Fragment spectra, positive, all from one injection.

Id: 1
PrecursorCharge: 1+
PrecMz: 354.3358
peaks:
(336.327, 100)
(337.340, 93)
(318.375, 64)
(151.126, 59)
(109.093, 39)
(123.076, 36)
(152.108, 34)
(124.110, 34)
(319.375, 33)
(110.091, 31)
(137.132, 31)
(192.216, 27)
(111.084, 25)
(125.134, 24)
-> Best ion formula, uncertain: C22H44NO2+. Some main peaks are unassigned, so the spectrum may be mixed. RT = 23.5 min

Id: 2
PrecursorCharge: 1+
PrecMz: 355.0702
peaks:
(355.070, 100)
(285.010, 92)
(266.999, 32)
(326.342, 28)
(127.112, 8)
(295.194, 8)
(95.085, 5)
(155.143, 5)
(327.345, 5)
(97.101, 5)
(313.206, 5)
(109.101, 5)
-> Likely siloxane background ion. Confidence 0.95. RT = 24.4 min

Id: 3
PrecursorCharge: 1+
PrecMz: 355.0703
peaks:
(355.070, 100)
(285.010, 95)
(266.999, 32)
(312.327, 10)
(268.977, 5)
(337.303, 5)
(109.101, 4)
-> Likely siloxane background ion. Confidence 0.95. RT = 20.9 min

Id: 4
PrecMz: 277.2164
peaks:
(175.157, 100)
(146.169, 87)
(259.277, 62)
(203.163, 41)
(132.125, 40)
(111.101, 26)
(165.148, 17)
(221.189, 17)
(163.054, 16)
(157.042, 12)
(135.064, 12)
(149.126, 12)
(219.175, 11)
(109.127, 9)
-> The ion is C18H29O2+. A better scan would help confirm this. Some main peaks are unassigned, so the spectrum may be mixed. RT = 22.3 min

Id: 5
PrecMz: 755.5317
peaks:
(133.086, 100)
(177.112, 27)
(102.068, 19)
(135.080, 15) C9H11O+
(117.091, 12) C6H13O2+
(124.080, 8)
(645.178, 6)
(146.094, 6)
(313.767, 5)
(675.445, 5)
(305.797, 5)
(735.493, 5)
(218.991, 5)
(220.855, 4)
-> Tentatively the lipid PE 36:5 (C41H72NO8P, [M+NH4]+). A better scan would help confirm this. Confidence 0.66. RT = 22.0 min

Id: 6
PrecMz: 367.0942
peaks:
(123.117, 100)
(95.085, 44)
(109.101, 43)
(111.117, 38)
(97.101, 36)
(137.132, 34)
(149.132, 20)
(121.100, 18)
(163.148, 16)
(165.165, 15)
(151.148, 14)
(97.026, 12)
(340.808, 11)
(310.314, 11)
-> Small ions: 165.165 C12H21+, 163.148 C12H19+, 151.148 C11H19+, 149.132 C11H17+, 137.132 C10H17+, 123.117 C9H15+, 121.100 C9H13+, 111.117 C8H15+, 109.101 C8H13+, 97.101 C7H13+, 95.085 C7H11+. Formula: undetermined. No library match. RT = 25.2 min

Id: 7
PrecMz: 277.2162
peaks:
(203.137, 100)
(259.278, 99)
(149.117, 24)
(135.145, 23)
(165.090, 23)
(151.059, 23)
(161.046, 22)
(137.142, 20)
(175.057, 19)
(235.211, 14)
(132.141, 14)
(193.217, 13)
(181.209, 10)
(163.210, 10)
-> The ion is C18H29O2+. A better scan would help confirm this. Some main peaks are unassigned, so the spectrum may be mixed. RT = 21.2 min

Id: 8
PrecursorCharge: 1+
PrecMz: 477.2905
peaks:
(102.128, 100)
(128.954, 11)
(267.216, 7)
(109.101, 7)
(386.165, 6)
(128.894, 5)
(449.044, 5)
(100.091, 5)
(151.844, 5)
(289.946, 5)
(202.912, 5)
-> Small ions: 109.101 C8H13+, 102.128 C6H16N+. Formula: undetermined. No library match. RT = 23.3 min

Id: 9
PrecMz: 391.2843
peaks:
(149.023, 100) C8H5O3+
(133.086, 100)
(195.123, 67)
(177.112, 17)
(151.097, 16) C6H15O4+
(167.034, 9) C8H7O4+
(107.070, 9) C4H11O3+
(167.001, 6)
(111.116, 5) C8H15+
-> Best ion formula, uncertain: C24H39O4+. Confidence 0.53. RT = 24.1 min

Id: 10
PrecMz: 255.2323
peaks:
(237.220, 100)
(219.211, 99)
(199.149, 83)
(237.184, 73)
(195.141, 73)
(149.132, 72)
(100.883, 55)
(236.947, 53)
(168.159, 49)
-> Ion C16H31O2+, likely [M+H]+ of C16H30O2; structure open. RT = 20.8 min

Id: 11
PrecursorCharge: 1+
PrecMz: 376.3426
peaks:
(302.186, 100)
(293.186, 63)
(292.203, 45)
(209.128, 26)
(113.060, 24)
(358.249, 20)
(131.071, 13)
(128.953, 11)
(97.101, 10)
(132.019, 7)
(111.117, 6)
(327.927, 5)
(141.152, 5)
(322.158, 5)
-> Small ions: 131.071 C6H11O3+, 111.117 C8H15+, 97.101 C7H13+. Formula: undetermined. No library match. RT = 23.6 min

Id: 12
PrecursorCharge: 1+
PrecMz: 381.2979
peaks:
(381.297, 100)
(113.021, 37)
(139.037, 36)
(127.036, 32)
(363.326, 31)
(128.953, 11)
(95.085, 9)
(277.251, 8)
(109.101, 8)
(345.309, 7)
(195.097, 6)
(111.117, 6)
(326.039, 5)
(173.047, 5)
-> Small ions: 111.117 C8H15+, 109.101 C8H13+, 95.085 C7H11+. Formula: undetermined. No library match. RT = 23.7 min

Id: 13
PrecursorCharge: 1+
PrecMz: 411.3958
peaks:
(113.059, 100) C6H9O2+
(95.085, 88) C7H11+
(369.127, 88)
(109.101, 86) C8H13+
(123.117, 66) C9H15+
(402.122, 53)
(357.851, 50)
-> Best ion formula, uncertain: C25H51N2O2+. A better scan would help confirm this. Confidence 0.73. RT = 23.6 min

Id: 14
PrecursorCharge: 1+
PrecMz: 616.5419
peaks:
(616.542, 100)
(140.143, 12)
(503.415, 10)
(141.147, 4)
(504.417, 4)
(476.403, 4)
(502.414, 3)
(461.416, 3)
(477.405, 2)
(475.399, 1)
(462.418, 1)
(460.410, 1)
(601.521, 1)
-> Best ion formula, uncertain: C36H72NO6+. The selected precursor is its M+2 isotope peak. RT = 21.0 min

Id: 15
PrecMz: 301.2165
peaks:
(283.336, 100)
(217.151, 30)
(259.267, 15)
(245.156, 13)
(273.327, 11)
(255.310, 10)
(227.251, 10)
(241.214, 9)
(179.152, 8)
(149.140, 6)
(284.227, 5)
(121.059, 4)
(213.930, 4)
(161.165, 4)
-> The ion is C20H29O2+. A better scan would help confirm this. Some main peaks are unassigned, so the spectrum may be mixed. RT = 20.8 min

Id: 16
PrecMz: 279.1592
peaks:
(149.023, 100) C8H5O3+
(109.101, 18) C8H13+
(201.046, 14)
(137.134, 12)
(121.101, 12) C9H13+
(107.086, 8) C8H11+
(95.085, 7) C7H11+
(214.031, 7)
-> Ion C16H23O4+, likely [M+H]+ of C16H22O4; structure open. Likely class: Benzene and substituted derivatives. Confidence 1.00. RT = 24.5 min.
Candidates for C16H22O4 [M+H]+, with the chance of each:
- Diisobutyl phthalate, CC(C)COC(=O)c1ccccc1C(=O)OCC(C)C 0.07
- Octyl hydrogen phthalate, CCCCCCCCOC(=O)c1ccccc1C(=O)O 0.05
- MEHP, CCCCC(CC)COC(=O)c1ccccc1C(=O)O 0.04
- something else 0.84

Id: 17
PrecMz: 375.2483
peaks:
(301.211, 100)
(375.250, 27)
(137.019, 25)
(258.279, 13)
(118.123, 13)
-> Small ions: 118.123 C6H16NO+. Ranked ion formulas (unconfirmed): C18H35N2O6+ (71% of fragment height). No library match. RT = 24.8 min

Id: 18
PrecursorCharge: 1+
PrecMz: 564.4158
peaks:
(564.416, 100) C35H54N3O3+ (precursor)
(480.359, 67) C30H46N3O2+ (C5H8O lost)
(508.354, 31) C31H46N3O3+ (C4H8 lost)
(424.296, 10) C26H38N3O2+
(396.301, 3) C25H38N3O+
-> Best ion formula, uncertain: C35H54N3O3+. Confidence 0.52. RT = 23.4 min

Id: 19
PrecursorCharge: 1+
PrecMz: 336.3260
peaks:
(319.300, 100) C22H39O+ (NH3 lost)
(336.326, 92) C22H42NO+ (precursor)
(301.289, 70) C22H37+ (H2O + NH3 lost)
(95.085, 30) C7H11+
(109.101, 27) C8H13+
(123.117, 22) C9H15+
(97.101, 20) C7H13+
(135.117, 17) C10H15+
(149.132, 16) C11H17+
(161.132, 16) C12H17+
(137.133, 14) C10H17+
(111.117, 13) C8H15+
(121.101, 12) C9H13+
(128.107, 11) C7H14NO+
-> Tentatively the lipid FA 22:2 amide (C22H41NO, [M+H]+). Confidence 0.79. RT = 24.1 min

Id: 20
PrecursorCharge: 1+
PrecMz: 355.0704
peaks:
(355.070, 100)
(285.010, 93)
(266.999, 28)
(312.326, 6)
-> Likely siloxane background ion. Confidence 0.95. RT = 21.9 min

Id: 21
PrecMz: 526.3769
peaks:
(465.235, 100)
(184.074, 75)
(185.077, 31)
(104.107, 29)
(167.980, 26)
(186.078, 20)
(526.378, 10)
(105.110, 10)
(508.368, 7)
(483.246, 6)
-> Best ion formula, uncertain: C26H55NO7P+. The selected precursor is its M+2 isotope peak. RT = 24.2 min

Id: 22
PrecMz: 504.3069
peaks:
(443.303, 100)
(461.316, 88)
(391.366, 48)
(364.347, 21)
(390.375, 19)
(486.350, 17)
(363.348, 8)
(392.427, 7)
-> The ion is C23H48NNaO7P+. A better scan would help confirm this. Some main peaks are unassigned, so the spectrum may be mixed. RT = 24.3 min

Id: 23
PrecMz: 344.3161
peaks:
(106.086, 100) C4H12NO2+
(283.263, 27) C18H35O2+ (C2H7NO lost)
(326.304, 4) C20H40NO2+ (H2O lost)
-> [M+H]+ of C20H41NO3; probably N,N-bis(2-hydroxyethyl)hexadecanamide, CCCCCCCCCCCCCCCC(=O)N(CCO)CCO or a near isomer. Likely class: Fatty Acyls. Confidence 0.76. RT = 21.4 min.
Candidates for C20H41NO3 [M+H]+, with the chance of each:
- N,N-bis(2-hydroxyethyl)hexadecanamide, CCCCCCCCCCCCCCCC(=O)N(CCO)CCO 0.76
- something else 0.24

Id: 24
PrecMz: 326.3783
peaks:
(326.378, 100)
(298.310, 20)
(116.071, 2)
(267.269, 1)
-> Best ion formula, uncertain: C22H48N+. A better scan would help confirm this. RT = 21.6 min

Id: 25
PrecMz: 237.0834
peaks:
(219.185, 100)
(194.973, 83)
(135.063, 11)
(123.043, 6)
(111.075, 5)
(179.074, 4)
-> Reads as calcium adduct ion (CaC8H21O3S+). A better scan would help confirm this. Confidence 0.91. RT = 22.5 min

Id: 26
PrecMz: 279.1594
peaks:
(149.024, 100) C8H5O3+
(261.221, 17)
(109.101, 11) C8H13+
(95.085, 10) C7H11+
(214.168, 9)
(147.970, 9)
(157.994, 7)
(135.822, 6)
(200.778, 6)
-> Ion C16H23O4+, likely [M+H]+ of C16H22O4; structure open. Likely class: Benzene and substituted derivatives. A better scan would help confirm this. Confidence 0.93. RT = 21.0 min.
Candidates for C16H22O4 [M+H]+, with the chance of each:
- Dibutyl phthalate, CCCCOC(=O)c1ccccc1C(=O)OCCCC 0.30
- Diisobutyl phthalate, CC(C)COC(=O)c1ccccc1C(=O)OCC(C)C 0.05
- something else 0.65

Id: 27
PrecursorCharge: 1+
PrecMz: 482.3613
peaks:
(104.107, 100) C5H14NO+
(482.360, 57) C24H53NO6P+ (precursor)
(421.209, 29)
(184.073, 22) C5H15NO4P+
(167.980, 13)
-> Likely the lipid LPC O-16:0 (C24H52NO6P, [M+H]+). Confidence 0.77. RT = 21.7 min

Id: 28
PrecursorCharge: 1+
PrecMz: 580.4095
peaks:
(496.354, 100) C30H46N3O3+ (C5H8O lost)
(301.212, 42) C15H29N2O4+
(440.291, 37) C26H38N3O3+
(524.349, 25) C31H46N3O4+ (C4H8 lost)
(580.412, 23) C35H54N3O4+ (precursor)
(376.260, 22) C21H34N3O3+
(412.296, 15) C25H38N3O2+
(291.195, 10) C18H27O3+
(302.215, 10)
(375.252, 7) C23H35O4+
-> Best ion formula, uncertain: C35H54N3O4+. Confidence 0.61. RT = 25.2 min

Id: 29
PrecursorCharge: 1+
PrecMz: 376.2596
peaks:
(376.260, 100) C21H34N3O3+ (precursor)
(302.187, 1) C17H24N3O2+ (C4H10O lost)
(293.187, 1) C16H25N2O3+ (C5H9N lost)
(247.092, 1)
(358.245, 1)
(292.199, 1)
(336.239, 1) C19H32N2O3+•
-> [M+H]+ of C21H33N3O3; a weak lead is CC(C)(C)C(=O)Nc1cc(NC(=O)C(C)(C)C)cc(NC(=O)C(C)(C)C)c1 or something close to it. Confidence 0.52. RT = 20.7 min.
Candidates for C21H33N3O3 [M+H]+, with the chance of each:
- CC(C)(C)C(=O)Nc1cc(NC(=O)C(C)(C)C)cc(NC(=O)C(C)(C)C)c1 0.31
- CCC1C=CCCC2(CC3CCC4CC5(NC(=N2)N34)OC(C)CCC5O)O1 0.04
- something else 0.65

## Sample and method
Organism or sample type: Homo sapiens
Instrument: LTQ Orbitrap Velos
This injection: method: lipidomics LC-MS/MS, positive mode, HSS T3, LTQ Orbitrap Velos; time: 24 h; treatment: icMERS-CoV infection; material: primary lung fibroblasts
Project: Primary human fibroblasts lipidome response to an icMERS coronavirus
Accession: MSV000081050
